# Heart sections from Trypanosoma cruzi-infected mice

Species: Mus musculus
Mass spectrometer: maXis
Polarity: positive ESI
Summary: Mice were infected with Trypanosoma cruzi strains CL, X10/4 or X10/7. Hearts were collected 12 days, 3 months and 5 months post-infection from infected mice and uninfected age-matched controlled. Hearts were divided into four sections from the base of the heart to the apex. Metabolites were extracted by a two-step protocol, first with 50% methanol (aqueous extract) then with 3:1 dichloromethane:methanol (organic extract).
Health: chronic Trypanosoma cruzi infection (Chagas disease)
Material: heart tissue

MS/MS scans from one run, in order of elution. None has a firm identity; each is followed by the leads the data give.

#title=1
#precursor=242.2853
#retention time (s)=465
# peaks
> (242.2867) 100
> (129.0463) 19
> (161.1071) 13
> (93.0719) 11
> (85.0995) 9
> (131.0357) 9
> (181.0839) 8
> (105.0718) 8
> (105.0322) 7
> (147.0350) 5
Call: Best ion formula, uncertain: C16H36N+.

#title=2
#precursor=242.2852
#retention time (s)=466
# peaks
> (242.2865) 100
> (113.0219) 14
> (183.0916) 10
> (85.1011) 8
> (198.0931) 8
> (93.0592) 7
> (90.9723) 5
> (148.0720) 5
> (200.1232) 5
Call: Best ion formula, uncertain: C16H36N+. A better scan would help confirm this.

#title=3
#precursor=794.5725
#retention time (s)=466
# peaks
> (184.0744) 100
> (651.5352) 45
> (653.5524) 42 = C43H73O4+
> (86.0963) 29 = C5H12N+
> (95.0858) 25 = C7H11+
> (652.5378) 22
> (91.0537) 21 = C7H7+
> (654.5540) 21 = C39H77NO4P+
> (81.0697) 18 = C6H9+
> (79.0537) 17 = C6H7+
> (185.0775) 17
> (655.5626) 16
> (119.0852) 15 = C9H11+
> (93.0685) 14 = C7H9+
> (131.0858) 13 = C10H11+
> (124.9999) 12
> (117.0714) 12 = C9H9+
> (105.0701) 11 = C8H9+
> (133.1019) 8 = C10H13+
> (85.1008) 8 = C6H13+
> (129.0709) 8 = C10H9+
> (109.1024) 8 = C8H13+
> (135.1167) 7 = C10H15+
> (341.3044) 7 = C21H41O3+
> (121.1025) 7 = C9H13+
> (794.5651) 7 = C45H81NO8P+ (precursor)
> (107.0859) 7 = C8H11+
> (186.0765) 7
> (83.0856) 7 = C6H11+
> (310.3142) 7
> (656.5718) 6
> (145.1020) 6 = C11H13+
> (92.0592) 5
> (157.1038) 5
> (267.2743) 5
> (94.0746) 5
Call: Best ion formula, uncertain: C45H81NO8P+. Likely class: Glycerophospholipids.

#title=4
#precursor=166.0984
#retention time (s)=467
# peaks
> (124.0866) 100 = C6H10N3+ loss of C2H2O
> (166.0989) 56 = C8H12N3O+ (precursor)
> (83.0599) 37 = C4H7N2+ loss of C4H5NO
> (125.0826) 23
> (125.0585) 21
> (108.0583) 19
> (148.0828) 18
> (105.9903) 14
> (149.0798) 12
> (84.0544) 12 = C3H6N3+ loss of C5H6O
> (121.0765) 11 = C7H9N2+ loss of CH3NO
Call: Best ion formula, uncertain: C8H12N3O+. A better scan would help confirm this.

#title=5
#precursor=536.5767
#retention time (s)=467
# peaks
> (536.5766) 100 = C36H74NO+ (precursor)
> (284.2950) 28 = C18H38NO+
> (282.2807) 22 = C18H36NO+
> (534.5627) 20
> (282.3131) 7 = C19H40N+
> (254.2825) 6 = C17H36N+
> (83.0865) 5 = C6H11+
> (102.0917) 5 = C5H12NO+
> (88.0750) 5 = C4H10NO+
> (285.2967) 4
> (283.2772) 3
> (81.0695) 2 = C6H9+
> (492.5546) 2 = C34H70N+ loss of C2H4O
> (100.0753) 2 = C5H10NO+
> (270.3175) 2 = C18H40N+
> (89.0807) 2
> (340.3600) 2 = C22H46NO+
> (116.1179) 2
> (255.2928) 2
> (493.5557) 2
> (256.2990) 2 = C17H38N+
> (268.2961) 2
> (450.5089) 2
> (78.0067) 1
> (534.4982) 1
> (238.2283) 1
> (312.3337) 1
> (464.5313) 1
> (283.3157) 1
> (299.3109) 1
> (184.0688) 1
> (256.2682) 1
> (123.1218) 1
> (83.0477) 1 = C5H7O+
> (99.1188) 1
> (117.1093) 1
Call: [M+H]+ of C36H73NO; a weak lead is N-octadecyloctadecanamide, CCCCCCCCCCCCCCCCCCNC(=O)CCCCCCCCCCCCCCCCC or something close to it. Likely class: Fatty Acyls.
Candidates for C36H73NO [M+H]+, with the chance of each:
  N-octadecyloctadecanamide, CCCCCCCCCCCCCCCCCCNC(=O)CCCCCCCCCCCCCCCCC, p=0.63
  other, p=0.37

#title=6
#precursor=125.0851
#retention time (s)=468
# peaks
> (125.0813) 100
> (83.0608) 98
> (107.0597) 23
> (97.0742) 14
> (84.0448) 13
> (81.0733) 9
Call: Small ions: 84.0448 C4H6NO+.

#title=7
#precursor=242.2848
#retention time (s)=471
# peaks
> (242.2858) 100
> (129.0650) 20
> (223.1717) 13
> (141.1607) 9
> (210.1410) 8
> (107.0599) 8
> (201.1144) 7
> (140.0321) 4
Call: Best ion formula, uncertain: C16H36N+.

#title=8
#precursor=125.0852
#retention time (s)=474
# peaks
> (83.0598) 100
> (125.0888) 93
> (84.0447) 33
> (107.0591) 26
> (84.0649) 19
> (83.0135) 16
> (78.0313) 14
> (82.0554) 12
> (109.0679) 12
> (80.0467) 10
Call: Small ions: 84.0447 C4H6NO+. Often a marker: 84.0447 (glutamate or glutamine fragment); isomers are possible.

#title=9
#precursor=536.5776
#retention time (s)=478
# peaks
> (536.5776) 100 = C36H74NO+ (precursor)
> (284.2956) 32 = C18H38NO+
> (88.0763) 7 = C4H10NO+
> (285.2995) 5
> (102.0925) 4 = C5H12NO+
> (534.5620) 2
> (282.2797) 2 = C18H36NO+
> (85.1011) 2 = C6H13+
> (83.0857) 2 = C6H11+
> (116.1070) 1 = C6H14NO+
Call: [M+H]+ of C36H73NO; a weak lead is N-octadecyloctadecanamide, CCCCCCCCCCCCCCCCCCNC(=O)CCCCCCCCCCCCCCCCC or something close to it. Likely class: Fatty Acyls.
Candidates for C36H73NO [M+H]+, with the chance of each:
  N-octadecyloctadecanamide, CCCCCCCCCCCCCCCCCCNC(=O)CCCCCCCCCCCCCCCCC, p=0.51
  CCCCCCCCCCCCCCCCCCNC(=O)CCCCCCCCCCCCCCC(C)C (in silico), p=0.03
  other, p=0.46

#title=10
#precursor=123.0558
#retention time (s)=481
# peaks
> (123.0569) 100 = C6H7N2O+ (precursor)
> (80.0502) 32 = C5H6N+ loss of HNCO
> (83.0643) 23
> (96.0429) 8 = C5H6NO+ loss of HCN
> (84.0568) 6
> (106.0511) 6
> (107.0592) 5
Call: [M+H]+ of C6H6N2O, probably Nicotinamide, NC(=O)c1cccnc1. Likely class: Pyridines and derivatives. A better scan would help confirm this.
Candidates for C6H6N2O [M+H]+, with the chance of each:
  Nicotinamide, NC(=O)c1cccnc1, p=0.77
  other, p=0.23

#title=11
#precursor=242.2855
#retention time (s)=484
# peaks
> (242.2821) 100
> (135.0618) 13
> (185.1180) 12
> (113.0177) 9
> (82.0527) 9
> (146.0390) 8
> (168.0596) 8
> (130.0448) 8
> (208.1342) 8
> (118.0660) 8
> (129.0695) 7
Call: Best ion formula, uncertain: C16H36N+. A better scan would help confirm this.

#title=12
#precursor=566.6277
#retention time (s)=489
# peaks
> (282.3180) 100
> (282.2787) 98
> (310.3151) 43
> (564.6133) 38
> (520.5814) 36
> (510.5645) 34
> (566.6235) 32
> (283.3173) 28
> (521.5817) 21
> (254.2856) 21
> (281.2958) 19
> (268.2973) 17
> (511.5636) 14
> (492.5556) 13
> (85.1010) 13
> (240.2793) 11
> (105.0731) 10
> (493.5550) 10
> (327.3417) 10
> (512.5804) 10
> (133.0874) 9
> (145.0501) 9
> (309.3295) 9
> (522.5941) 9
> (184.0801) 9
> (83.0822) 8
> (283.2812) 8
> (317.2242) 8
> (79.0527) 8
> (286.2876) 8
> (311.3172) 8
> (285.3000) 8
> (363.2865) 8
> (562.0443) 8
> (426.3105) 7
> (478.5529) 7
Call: Best ion formula, uncertain: C38H80NO+. A better scan would help confirm this.

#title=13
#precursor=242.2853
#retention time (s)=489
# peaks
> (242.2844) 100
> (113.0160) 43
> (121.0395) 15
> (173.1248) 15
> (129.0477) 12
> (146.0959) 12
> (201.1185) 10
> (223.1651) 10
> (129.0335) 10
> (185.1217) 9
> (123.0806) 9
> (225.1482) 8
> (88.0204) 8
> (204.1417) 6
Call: Best ion formula, uncertain: C16H36N+. A better scan would help confirm this. Much of the strong signal is not assigned to this ion.

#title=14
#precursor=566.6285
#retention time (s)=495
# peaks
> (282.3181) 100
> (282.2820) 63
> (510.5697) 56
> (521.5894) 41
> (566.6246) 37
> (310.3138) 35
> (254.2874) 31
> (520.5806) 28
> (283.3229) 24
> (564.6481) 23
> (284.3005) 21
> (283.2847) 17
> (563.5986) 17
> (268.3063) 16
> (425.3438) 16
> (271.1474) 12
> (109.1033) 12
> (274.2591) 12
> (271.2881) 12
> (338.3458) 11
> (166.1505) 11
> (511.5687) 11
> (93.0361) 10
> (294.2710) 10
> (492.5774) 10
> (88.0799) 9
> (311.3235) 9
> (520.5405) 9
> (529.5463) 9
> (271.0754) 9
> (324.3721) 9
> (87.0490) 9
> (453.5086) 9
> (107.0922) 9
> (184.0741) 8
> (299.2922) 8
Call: Best ion formula, uncertain: C38H80NO+. A better scan would help confirm this.

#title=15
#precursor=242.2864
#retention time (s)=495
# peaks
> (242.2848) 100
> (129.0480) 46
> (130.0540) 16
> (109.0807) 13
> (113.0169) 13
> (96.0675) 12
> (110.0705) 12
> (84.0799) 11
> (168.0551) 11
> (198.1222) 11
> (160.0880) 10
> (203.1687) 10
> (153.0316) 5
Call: Best ion formula, uncertain: C16H36N+. A better scan would help confirm this. Much of the strong signal is not assigned to this ion.
